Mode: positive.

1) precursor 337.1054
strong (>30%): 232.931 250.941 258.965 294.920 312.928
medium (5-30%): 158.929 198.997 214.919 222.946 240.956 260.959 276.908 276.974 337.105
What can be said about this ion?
Tentative composition C18H18NaO5+. This ion alone may not settle the call. Much of the strong signal is not assigned to this ion. Eluted at 0.0 min.

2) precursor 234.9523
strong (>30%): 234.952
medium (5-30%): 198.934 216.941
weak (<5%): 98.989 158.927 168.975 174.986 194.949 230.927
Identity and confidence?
Likely inorganic or metal-containing ion. Eluted at 0.1 min.

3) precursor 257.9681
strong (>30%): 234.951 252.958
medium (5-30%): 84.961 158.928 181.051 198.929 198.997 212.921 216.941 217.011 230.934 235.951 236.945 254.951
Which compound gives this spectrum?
Likely inorganic or metal-containing ion. Eluted at 0.1 min.

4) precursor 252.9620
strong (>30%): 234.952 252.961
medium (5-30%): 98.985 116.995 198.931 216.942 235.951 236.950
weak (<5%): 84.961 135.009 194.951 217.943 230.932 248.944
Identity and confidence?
Likely inorganic or metal-containing ion. Eluted at 0.1 min.

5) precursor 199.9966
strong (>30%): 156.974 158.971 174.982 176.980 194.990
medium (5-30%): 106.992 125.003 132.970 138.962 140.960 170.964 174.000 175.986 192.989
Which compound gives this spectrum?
Likely inorganic or metal-containing ion. Eluted at 0.1 min.

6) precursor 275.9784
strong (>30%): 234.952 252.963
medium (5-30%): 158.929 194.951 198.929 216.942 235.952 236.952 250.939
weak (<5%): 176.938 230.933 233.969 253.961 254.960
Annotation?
Likely inorganic or metal-containing ion. Eluted at 0.2 min.

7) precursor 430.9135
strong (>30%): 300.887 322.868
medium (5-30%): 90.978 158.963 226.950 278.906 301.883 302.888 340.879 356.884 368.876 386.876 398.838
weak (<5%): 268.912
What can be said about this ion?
Likely inorganic or metal-containing ion. Eluted at 0.3 min.

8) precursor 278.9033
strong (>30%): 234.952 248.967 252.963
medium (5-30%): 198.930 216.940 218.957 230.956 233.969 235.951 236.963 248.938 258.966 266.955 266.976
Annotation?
Likely inorganic or metal-containing ion. Eluted at 0.3 min.

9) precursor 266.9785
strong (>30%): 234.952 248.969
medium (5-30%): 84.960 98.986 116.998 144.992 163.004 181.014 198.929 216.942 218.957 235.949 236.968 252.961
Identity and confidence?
Likely inorganic or metal-containing ion. Eluted at 0.3 min.

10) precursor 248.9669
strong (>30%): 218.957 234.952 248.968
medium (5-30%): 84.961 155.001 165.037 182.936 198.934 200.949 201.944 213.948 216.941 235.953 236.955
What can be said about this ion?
Likely inorganic or metal-containing ion. Eluted at 0.3 min.

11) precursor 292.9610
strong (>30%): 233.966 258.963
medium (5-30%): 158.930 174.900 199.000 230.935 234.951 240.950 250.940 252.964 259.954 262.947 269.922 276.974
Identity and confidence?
Likely inorganic or metal-containing ion. Eluted at 0.5 min.

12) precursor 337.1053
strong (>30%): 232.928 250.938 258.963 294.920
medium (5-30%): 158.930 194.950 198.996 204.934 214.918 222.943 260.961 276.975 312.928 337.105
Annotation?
Tentative composition C18H18NaO5+. This ion alone may not settle the call. Much of the strong signal is not assigned to this ion. Eluted at 0.6 min.

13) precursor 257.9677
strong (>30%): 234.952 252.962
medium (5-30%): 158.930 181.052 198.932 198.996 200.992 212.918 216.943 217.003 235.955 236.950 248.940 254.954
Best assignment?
Likely inorganic or metal-containing ion. Eluted at 0.6 min.

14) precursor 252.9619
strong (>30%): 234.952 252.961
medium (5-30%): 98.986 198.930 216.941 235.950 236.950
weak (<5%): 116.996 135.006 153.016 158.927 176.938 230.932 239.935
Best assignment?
Likely inorganic or metal-containing ion. Eluted at 0.6 min.

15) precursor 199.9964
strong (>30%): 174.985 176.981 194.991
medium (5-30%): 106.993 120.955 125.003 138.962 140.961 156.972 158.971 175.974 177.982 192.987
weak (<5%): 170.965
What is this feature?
Likely inorganic or metal-containing ion. Eluted at 0.7 min.

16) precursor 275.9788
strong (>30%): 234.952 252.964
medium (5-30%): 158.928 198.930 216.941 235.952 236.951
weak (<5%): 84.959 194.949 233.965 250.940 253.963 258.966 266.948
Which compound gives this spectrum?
Likely inorganic or metal-containing ion. Eluted at 0.7 min.

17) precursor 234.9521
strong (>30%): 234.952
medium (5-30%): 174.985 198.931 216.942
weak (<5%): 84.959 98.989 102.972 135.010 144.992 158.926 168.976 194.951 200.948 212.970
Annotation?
Mass differences fit H2O to 216.942, 2 H2O to 198.931. Eluted at 0.9 min.

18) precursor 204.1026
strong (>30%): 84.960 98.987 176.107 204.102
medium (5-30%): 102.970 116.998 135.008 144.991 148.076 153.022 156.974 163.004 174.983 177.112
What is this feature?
Tentative composition C12H14NO2+. Eluted at 0.9 min.

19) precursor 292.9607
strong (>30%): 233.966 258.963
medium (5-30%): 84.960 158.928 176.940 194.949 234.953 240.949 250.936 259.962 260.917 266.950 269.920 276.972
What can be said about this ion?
Likely inorganic or metal-containing ion. Eluted at 1.0 min.

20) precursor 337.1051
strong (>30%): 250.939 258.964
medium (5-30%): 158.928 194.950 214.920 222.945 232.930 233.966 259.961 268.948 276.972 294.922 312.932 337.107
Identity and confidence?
Tentative composition C18H18NaO5+. This ion alone may not settle the call. Much of the strong signal is not assigned to this ion. Eluted at 1.1 min.

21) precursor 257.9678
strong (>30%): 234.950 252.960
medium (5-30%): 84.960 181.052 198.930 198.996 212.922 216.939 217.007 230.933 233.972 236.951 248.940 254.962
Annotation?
Likely inorganic or metal-containing ion. Eluted at 1.2 min.

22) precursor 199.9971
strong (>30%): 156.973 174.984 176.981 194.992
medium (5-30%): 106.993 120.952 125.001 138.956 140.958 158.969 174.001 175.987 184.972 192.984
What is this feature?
Likely inorganic or metal-containing ion. Eluted at 1.2 min.

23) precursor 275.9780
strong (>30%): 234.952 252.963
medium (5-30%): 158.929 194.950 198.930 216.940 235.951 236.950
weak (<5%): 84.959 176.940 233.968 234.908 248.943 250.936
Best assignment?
Likely inorganic or metal-containing ion. Eluted at 1.2 min.

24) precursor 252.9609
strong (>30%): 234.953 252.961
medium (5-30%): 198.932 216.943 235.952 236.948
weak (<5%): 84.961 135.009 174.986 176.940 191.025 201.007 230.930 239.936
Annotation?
Likely inorganic or metal-containing ion. Eluted at 1.2 min.

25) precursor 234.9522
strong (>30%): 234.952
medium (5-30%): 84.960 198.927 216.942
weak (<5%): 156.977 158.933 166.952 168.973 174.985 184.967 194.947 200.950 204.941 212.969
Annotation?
Likely inorganic or metal-containing ion. Eluted at 1.3 min.

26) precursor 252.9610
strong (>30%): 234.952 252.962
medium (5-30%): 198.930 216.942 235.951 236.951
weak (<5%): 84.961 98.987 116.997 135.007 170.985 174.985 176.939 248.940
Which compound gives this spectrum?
Likely inorganic or metal-containing ion. Eluted at 1.7 min.

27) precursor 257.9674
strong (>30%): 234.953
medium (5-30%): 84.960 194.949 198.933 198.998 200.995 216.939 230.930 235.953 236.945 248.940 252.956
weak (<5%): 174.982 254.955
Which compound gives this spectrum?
Likely inorganic or metal-containing ion. Eluted at 1.7 min.

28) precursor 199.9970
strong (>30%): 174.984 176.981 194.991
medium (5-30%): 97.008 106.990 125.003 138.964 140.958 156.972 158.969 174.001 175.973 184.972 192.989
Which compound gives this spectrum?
Likely inorganic or metal-containing ion. Eluted at 1.8 min.

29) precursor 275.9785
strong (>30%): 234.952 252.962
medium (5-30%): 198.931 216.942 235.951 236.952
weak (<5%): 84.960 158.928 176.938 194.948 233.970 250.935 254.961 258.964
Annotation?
Likely inorganic or metal-containing ion. Eluted at 1.8 min.

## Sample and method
Species: Homo sapiens
Mass spectrometer: impact
Method: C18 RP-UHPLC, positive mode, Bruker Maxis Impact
Run type: standard
Title: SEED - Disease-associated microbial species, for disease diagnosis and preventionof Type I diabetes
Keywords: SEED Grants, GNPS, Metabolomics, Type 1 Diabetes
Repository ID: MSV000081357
